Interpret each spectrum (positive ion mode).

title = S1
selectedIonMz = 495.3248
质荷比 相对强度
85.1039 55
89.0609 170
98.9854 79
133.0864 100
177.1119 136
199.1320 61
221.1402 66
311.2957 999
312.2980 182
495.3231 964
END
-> Fragments with one fitting formula: 133.0864 C6H13O3+. tR 475 s.

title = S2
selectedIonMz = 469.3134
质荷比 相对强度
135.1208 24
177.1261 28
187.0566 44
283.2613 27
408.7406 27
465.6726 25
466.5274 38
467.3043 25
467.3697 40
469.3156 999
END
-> Tentative composition C26H45O7+. A better scan would help confirm this. tR 452 s.

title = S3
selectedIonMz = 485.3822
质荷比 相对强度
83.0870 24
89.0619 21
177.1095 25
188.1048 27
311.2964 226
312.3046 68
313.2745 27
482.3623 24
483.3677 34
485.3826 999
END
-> Tentative composition C28H53O6+. A better scan would help confirm this. tR 476 s.

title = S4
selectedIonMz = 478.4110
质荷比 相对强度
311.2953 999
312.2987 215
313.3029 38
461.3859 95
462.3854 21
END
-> The ion is C26H56NO6+. Much of the strong signal is not assigned to this ion. tR 489 s.

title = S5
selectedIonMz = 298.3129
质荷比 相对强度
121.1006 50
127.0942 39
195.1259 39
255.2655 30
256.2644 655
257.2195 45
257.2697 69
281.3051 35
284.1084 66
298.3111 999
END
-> Mass differences fit C3H6 to 256.2644. tR 476 s.

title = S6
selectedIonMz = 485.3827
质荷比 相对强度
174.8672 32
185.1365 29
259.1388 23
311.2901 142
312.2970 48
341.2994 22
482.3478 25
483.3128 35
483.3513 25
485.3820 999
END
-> Tentative composition C28H53O6+. A better scan would help confirm this. tR 477 s.

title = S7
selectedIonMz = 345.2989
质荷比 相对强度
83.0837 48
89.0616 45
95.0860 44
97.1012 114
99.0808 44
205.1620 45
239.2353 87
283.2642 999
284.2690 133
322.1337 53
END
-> Tentatively 2-(2-hydroxyethoxy)ethyl hexadecanoate, CCCCCCCCCCCCCCCC(=O)OCCOCCO or a related isomer (C20H40O4, [M+H]+). Likely class: Fatty Acyls. A better scan would help confirm this. tR 460 s.
Assigned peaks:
  95.0860 C7H11+
  97.1012 C7H13+
  99.0808 C6H11O+
  239.2353 C16H31O+ loss of C4H10O3
  283.2642 C18H35O2+ loss of C2H6O2
Chance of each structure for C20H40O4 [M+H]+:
  2-(2-hydroxyethoxy)ethyl hexadecanoate, CCCCCCCCCCCCCCCC(=O)OCCOCCO 0.61
  not listed 0.39

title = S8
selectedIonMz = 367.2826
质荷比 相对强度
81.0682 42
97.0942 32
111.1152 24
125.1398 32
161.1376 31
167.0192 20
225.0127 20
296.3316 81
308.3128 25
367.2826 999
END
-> Tentative composition C20H40NaO4+. A better scan would help confirm this. tR 458 s.

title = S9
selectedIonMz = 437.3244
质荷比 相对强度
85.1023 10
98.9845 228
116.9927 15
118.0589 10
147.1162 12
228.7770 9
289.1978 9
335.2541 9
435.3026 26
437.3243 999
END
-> Tentative composition C24H46NaO5+. This ion alone may not settle the call. tR 465 s.
Assigned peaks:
  147.1162 C11H15+
  335.2541 C19H36NaO3+ loss of C5H10O2
  437.3243 C24H46NaO5+ precursor

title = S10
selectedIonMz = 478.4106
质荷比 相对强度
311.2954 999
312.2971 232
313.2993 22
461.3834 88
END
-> The ion is C26H56NO6+. Much of the strong signal is not assigned to this ion. tR 490 s.

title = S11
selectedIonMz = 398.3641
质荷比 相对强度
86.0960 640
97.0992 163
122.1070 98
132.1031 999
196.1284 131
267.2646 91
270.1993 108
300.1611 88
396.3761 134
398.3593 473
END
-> The ion is C24H48NO3+. A better scan would help confirm this. tR 483 s.

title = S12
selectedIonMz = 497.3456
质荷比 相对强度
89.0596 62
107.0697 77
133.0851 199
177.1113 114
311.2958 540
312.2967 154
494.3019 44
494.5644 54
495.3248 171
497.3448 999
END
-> Tentative composition C26H50NaO7+. This ion alone may not settle the call. tR 473 s.
Assigned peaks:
  107.0697 C4H11O3+
  311.2958 C20H39O2+ loss of C6H11NaO5
  497.3448 C26H50NaO7+ precursor

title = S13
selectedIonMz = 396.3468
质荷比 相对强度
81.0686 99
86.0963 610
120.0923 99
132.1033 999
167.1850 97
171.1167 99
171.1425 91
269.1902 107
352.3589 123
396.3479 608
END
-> The ion is C24H46NO3+. tR 459 s.

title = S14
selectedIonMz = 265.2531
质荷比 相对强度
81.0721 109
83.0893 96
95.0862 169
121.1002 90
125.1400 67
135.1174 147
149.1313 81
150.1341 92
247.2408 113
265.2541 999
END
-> Formula candidates: C18H33O+ (score 0.88, explains 45%). Under C18H33O+: fragment formulas: 247.2408 C18H31+, 149.1313 C11H17+, 135.1174 C10H15+, 121.1002 C9H13+, 95.0862 C7H11+. tR 461 s.

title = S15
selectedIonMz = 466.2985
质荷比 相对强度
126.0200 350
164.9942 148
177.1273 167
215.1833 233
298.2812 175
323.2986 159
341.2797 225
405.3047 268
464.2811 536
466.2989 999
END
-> Tentative composition C26H44NO4S+. A better scan would help confirm this. tR 474 s.

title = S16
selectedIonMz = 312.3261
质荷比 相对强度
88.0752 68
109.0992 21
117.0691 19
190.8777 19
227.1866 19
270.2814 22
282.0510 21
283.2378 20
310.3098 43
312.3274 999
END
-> Likely formula C20H41NO ([M+H]+, ion C20H42NO+). tR 483 s.

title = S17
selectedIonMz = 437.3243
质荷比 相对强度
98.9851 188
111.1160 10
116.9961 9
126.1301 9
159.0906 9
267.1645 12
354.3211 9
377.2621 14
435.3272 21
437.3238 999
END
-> Tentative composition C24H46NaO5+. This ion alone may not settle the call. tR 463 s.

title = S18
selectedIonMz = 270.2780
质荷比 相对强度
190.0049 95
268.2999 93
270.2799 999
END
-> Tentative composition C17H36NO+. A better scan would help confirm this. tR 484 s.

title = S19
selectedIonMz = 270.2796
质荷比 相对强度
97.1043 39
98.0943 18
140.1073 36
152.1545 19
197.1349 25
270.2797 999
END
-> Tentative composition C17H36NO+. tR 486 s.

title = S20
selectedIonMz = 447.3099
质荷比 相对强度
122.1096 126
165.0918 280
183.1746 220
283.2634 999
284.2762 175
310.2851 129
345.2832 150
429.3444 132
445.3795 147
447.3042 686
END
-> Unassigned. tR 461 s.

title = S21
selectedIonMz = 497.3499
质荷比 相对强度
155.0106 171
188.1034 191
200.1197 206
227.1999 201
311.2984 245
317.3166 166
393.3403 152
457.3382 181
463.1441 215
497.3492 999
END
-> Tentative composition C28H49O7+. A better scan would help confirm this. Much of the strong signal is not assigned to this ion. tR 471 s.

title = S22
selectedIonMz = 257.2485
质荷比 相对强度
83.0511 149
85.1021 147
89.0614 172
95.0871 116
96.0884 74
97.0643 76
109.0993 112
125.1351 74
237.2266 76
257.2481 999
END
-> Tentative composition C16H33O2+. A better scan would help confirm this. tR 454 s.

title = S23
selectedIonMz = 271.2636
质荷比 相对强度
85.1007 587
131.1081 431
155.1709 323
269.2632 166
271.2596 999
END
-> The ion is C17H35O2+. A better scan would help confirm this. tR 472 s.

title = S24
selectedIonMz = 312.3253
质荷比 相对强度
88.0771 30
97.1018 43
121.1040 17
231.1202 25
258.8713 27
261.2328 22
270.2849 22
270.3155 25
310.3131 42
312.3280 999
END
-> Mass differences fit C2H2O to 270.3155. Fragments with one fitting formula: 97.1018 C7H13+. tR 483 s.

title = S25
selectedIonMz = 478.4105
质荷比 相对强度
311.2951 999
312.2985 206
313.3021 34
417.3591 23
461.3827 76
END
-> The ion is C26H56NO6+. Much of the strong signal is not assigned to this ion. tR 491 s.

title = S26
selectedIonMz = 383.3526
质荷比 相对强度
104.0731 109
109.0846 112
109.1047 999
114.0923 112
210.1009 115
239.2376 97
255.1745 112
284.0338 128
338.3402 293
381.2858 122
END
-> The ion is C24H47O3+. A better scan would help confirm this. Much of the strong signal is not assigned to this ion. tR 470 s.

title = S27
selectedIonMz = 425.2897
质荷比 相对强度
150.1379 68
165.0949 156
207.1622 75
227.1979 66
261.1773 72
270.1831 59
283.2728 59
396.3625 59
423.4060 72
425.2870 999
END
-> Tentative composition C22H42NaO6+. A better scan would help confirm this. tR 451 s.

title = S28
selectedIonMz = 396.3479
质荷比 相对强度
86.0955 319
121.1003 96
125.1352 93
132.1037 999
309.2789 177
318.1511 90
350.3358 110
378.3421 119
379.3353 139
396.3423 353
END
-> The ion is C24H46NO3+. Much of the strong signal is not assigned to this ion. tR 459 s.

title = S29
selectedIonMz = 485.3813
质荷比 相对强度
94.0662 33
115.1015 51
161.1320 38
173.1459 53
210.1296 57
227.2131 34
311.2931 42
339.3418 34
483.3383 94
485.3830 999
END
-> Tentative composition C28H53O6+. A better scan would help confirm this. tR 478 s.

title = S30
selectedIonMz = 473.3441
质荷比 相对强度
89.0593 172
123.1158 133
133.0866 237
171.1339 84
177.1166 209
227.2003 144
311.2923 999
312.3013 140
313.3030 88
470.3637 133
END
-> Tentative composition C26H49O7+. A better scan would help confirm this. tR 474 s.
Assigned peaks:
  123.1158 C9H15+
  227.2003 C14H27O2+
  311.2923 C20H39O2+ loss of C6H10O5
Chance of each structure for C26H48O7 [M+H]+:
  2,2-dicyclohexyl-1,4,7,10,13,16,19-heptaoxacyclohenicosane, C1CCC(C2(C3CCCCC3)COCCOCCOCCOCCOCCOCCO2)CC1 0.27
  not listed 0.73

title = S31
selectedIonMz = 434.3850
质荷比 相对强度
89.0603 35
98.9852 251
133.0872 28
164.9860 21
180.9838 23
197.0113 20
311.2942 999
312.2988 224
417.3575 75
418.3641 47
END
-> The ion is C24H52NO5+. Much of the strong signal is not assigned to this ion. tR 491 s.

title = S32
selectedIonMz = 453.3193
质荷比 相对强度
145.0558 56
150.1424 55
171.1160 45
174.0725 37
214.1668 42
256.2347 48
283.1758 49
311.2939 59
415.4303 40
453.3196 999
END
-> Tentative composition C24H46NaO6+. A better scan would help confirm this. tR 481 s.

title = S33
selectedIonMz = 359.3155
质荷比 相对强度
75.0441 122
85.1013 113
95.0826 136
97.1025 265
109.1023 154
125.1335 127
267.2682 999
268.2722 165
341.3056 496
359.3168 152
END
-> Likely formula C21H42O4 ([M+H]+, ion C21H43O4+). A better scan would help confirm this. tR 466 s.
Assigned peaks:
  75.0441 C3H7O2+
  85.1013 C6H13+
  267.2682 C18H35O+ loss of C3H8O3
  341.3056 C21H41O3+ loss of H2O
  359.3168 C21H43O4+ precursor

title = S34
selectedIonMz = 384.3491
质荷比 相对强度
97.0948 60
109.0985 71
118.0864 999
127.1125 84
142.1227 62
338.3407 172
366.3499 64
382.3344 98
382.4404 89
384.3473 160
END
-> Likely formula C23H45NO3 ([M+H]+, ion C23H46NO3+). Likely class: Carboxylic acids and derivatives. tR 472 s.
Assigned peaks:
  118.0864 C5H12NO2+
  127.1125 C8H15O+
  142.1227 C8H16NO+
  338.3407 C22H44NO+ loss of CH2O2
  384.3473 C23H46NO3+ precursor

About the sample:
Organism: Homo sapiens
MS platform: maXis
Study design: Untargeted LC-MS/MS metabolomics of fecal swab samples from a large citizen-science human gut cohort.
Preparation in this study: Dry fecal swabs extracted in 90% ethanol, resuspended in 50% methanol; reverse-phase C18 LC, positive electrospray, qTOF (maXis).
Material: feces
Extract: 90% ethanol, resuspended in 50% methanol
Clinical group: unhealthy (not otherwise specified)
Study: AmericanGut3K dataset
Repository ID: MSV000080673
